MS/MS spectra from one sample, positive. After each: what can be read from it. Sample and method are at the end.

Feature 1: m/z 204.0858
peaks = [(84.0444,188,"C4H6NO+"),(85.0284,358,"C4H5O2+"),(86.0600,83,"C4H8NO+"),(87.0443,94,"C4H7O2+"),(88.0391,102,"C3H6NO2+"),(96.0443,154,"C5H6NO+"),(97.0283,108,"C5H5O2+"),(98.0597,85,"C5H8NO+"),(98.0963,134,"C6H12N+"),(102.0546,57,"C4H8NO2+"),(104.0704,155,"C4H10NO2+"),(110.0598,62,"C6H8NO+ (C2H6O4 lost)"),(112.0754,56,"C6H10NO+ (C2H4O4 lost)"),(114.0547,191,"C5H8NO2+ (C3H6O3 lost)"),(116.0705,99,"C5H10NO2+ (C3H4O3 lost)"),(126.0547,185,"C6H8NO2+ (C2H6O3 lost)"),(138.0549,132,"C7H8NO2+ (CH6O3 lost)"),(140.0701,131,"C7H10NO2+ (CH2O2 + H2O lost)"),(140.1067,150),(144.0651,79,"C6H10NO3+ (C2H4O2 lost)"),(144.1016,225),(145.0496,71,"C6H9O4+ (C2H5NO lost)"),(158.0808,77,"C7H12NO3+ (CH2O2 lost)"),(158.1173,1000),(168.0651,120,"C8H10NO3+ (2 H2O lost)"),(176.0915,64,"C7H14NO4+ (CO lost)"),(186.0759,213,"C8H12NO4+ (H2O lost)"),(204.0860,609,"precursor")]
Result: Ion formula probably C8H14NO5+. A better scan would help confirm this. Retention 0.4 min.

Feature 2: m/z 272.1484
peaks = [(108.0805,29),(124.0755,32),(150.0912,230,"C9H12NO+"),(162.0890,25),(168.1017,168,"C9H14NO2+"),(206.1167,28),(236.1275,32),(246.0911,25),(254.1116,53),(254.1382,909,"C13H20NO4+ (H2O lost)"),(272.1487,1000,"precursor")]
Result: Tentatively CC1(C)CC(=O)C(C=NC(CO)(CO)CO)=C(O)C1 (C13H21NO5, [M+H]+). Retention 1.8 min.
Chance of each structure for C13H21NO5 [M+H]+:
CC1(C)CC(=O)C(C=NC(CO)(CO)CO)=C(O)C1 (0.55)
none of these (0.45)

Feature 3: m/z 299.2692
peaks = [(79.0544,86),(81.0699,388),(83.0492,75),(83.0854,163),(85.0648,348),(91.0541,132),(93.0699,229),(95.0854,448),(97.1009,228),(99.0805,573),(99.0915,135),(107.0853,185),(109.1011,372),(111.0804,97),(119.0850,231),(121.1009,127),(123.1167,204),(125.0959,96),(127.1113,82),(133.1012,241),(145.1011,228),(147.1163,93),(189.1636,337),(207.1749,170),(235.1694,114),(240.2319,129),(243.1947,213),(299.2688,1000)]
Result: Candidate ion formulas, none certain: C17H35N2O2+ 0.62. Top candidate: [M+H]+ of C17H34N2O2. Under C17H35N2O2+: fragments: 240.2319 C15H30NO+, 207.1749 C14H23O+, 189.1636 C14H21+, 147.1163 C11H15+, 145.1011 C11H13+, 133.1012 C10H13+, 127.1113 C8H15O+, 123.1167 C9H15+, 121.1009 C9H13+, 119.0850 C9H11+, 111.0804 C7H11O+, 109.1011 C8H13+, 107.0853 C8H11+, 99.0915 C5H11N2+, 99.0805 C6H11O+, 97.1009 C7H13+, 95.0854 C7H11+, 93.0699 C7H9+, 91.0541 C7H7+, 85.0648 C5H9O+, 83.0854 C6H11+, 83.0492 C5H7O+, 81.0699 C6H9+, 79.0544 C6H7+. Retention 4.9 min.

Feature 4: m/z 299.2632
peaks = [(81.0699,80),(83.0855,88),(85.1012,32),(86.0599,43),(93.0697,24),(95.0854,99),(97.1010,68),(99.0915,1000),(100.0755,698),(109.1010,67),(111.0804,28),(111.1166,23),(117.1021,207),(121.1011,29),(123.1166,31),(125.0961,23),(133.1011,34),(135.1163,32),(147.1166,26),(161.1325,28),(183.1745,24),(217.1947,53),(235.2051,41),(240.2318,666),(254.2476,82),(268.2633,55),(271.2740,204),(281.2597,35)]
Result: Low-mass fragments fit 99.0915 C5H11N2+, 97.1010 C7H13+, 95.0854 C7H11+, 83.0855 C6H11+, 81.0699 C6H9+. Retention 5.5 min.

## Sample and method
Source given for the study: Homo sapiens
Mass spectrometer: Q Exactive
Run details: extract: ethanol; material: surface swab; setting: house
Project: Homechem LCMS data
Tags: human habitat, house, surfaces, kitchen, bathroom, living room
